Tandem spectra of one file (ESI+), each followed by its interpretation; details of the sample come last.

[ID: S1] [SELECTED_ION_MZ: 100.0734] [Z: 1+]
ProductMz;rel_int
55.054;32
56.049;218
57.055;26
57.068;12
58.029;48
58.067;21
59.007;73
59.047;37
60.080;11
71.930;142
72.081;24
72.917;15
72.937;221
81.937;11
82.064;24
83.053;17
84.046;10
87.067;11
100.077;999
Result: C5H10NO+; most likely C5H9NO as [M+H]+. No structure assigned. Eluted at 0.7 min.

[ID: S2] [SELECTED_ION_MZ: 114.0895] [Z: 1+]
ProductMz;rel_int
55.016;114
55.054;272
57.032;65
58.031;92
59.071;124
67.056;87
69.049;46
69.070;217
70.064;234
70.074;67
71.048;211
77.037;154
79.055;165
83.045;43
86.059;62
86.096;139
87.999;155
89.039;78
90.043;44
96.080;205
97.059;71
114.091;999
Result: Mass differences fit H2O to 96.080, C2H4 to 86.059, C3H9N to 55.016. Low-mass fragments fit 86.096 C5H12N+, 86.059 C4H8NO+, 70.064 C4H8N+, 69.070 C5H9+, 55.054 C4H7+, 55.016 C3H3O+. Formula: undetermined. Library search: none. Eluted at 1.0 min.

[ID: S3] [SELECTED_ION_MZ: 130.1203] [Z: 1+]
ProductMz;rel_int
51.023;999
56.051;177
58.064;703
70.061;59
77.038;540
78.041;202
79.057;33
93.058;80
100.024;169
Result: Low-mass fragments fit 58.064 C3H8N+. Formula: undetermined. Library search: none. Eluted at 1.2 min.

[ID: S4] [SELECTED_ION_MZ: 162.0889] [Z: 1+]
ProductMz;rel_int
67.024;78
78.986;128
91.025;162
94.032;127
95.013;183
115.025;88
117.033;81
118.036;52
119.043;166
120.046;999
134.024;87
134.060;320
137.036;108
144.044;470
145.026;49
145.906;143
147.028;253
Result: Ion formula probably C10H12NO+. This scan alone may not settle the call. Eluted at 1.3 min.

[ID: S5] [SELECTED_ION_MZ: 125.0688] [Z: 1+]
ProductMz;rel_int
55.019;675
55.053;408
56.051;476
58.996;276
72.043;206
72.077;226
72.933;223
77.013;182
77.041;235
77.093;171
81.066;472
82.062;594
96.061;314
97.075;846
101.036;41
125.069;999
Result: Mass differences fit HNCO to 82.062. Low-mass fragments fit 72.043 C3H6NO+, 56.051 C3H6N+, 55.053 C4H7+. Formula: undetermined. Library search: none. Eluted at 1.3 min.

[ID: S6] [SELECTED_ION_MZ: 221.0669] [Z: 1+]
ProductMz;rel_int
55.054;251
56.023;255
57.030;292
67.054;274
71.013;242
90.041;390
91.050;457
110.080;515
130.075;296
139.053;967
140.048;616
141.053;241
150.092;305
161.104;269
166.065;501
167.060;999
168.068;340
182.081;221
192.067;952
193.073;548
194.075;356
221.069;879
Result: Mass differences fit CO to 193.073. Low-mass fragments fit 71.013 C3H3O2+, 55.054 C4H7+. Formula: undetermined. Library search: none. Eluted at 1.6 min.

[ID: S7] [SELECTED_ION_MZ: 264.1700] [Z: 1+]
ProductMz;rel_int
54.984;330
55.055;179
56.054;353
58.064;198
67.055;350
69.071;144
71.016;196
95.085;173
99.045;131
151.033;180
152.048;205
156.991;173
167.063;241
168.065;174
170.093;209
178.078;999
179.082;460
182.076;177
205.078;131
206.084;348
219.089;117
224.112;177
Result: Low-mass fragments fit 69.071 C5H9+, 67.055 C5H7+, 58.064 C3H8N+, 55.055 C4H7+. Formula: undetermined. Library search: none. Eluted at 1.6 min.

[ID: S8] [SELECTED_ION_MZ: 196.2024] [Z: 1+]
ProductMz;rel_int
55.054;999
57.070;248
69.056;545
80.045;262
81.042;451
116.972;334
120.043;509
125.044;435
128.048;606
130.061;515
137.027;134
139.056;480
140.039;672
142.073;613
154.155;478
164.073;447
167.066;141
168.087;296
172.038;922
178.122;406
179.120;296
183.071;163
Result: Mass differences fit C3H6 to 154.155. Formula: undetermined. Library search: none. Eluted at 1.7 min.

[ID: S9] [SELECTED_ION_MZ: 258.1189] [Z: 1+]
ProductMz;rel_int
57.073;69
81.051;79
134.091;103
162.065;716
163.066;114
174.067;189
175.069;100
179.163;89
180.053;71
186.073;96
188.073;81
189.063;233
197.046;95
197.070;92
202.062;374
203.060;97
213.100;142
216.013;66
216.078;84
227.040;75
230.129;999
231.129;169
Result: Formula: undetermined. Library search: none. Eluted at 1.8 min.

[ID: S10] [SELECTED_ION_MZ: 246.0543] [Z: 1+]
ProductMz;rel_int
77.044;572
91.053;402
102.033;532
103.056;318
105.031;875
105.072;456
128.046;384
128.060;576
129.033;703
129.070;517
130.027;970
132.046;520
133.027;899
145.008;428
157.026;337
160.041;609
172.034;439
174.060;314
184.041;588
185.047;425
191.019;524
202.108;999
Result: Formula: undetermined. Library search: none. Eluted at 1.9 min.

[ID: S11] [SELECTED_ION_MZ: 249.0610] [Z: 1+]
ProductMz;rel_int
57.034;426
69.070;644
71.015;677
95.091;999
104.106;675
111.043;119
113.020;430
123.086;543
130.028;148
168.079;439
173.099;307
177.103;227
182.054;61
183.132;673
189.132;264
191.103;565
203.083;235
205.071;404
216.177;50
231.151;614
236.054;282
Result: Mass differences fit CO2 to 205.071. Low-mass fragments fit 69.070 C5H9+, 57.034 C3H5O+. Formula: undetermined. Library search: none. Eluted at 1.9 min.

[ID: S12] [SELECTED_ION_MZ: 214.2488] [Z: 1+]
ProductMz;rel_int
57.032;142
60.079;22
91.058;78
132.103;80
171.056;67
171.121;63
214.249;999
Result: Formula: undetermined. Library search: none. Eluted at 2.2 min.

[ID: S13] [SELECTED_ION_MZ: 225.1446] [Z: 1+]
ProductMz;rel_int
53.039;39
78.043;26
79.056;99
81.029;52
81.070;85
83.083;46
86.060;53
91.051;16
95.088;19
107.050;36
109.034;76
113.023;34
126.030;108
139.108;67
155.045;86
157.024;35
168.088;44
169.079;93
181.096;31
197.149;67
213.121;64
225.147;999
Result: Mass differences fit CO to 197.149. Low-mass fragments fit 53.039 C4H5+. Formula: undetermined. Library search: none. Eluted at 2.2 min.

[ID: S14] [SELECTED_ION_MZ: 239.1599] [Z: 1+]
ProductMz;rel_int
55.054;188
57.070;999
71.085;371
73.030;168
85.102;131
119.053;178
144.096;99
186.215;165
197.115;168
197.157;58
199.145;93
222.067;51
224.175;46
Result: Low-mass fragments fit 85.102 C6H13+, 71.085 C5H11+, 57.070 C4H9+, 55.054 C4H7+. Formula: undetermined. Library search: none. Eluted at 2.3 min.

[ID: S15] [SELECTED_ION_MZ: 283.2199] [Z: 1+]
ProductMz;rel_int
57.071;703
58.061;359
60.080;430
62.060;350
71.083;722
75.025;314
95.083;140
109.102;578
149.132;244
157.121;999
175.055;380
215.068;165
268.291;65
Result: Low-mass fragments fit 109.102 C8H13+, 62.060 C2H8NO+, 60.080 C3H10N+, 57.071 C4H9+. Formula: undetermined. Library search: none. Eluted at 2.6 min.

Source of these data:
Source: Antarctic bacteria
Acquired on: Agilent QTOF
Treatment: sodium nitroprusside (SNP)
Medium: R2YE
Title: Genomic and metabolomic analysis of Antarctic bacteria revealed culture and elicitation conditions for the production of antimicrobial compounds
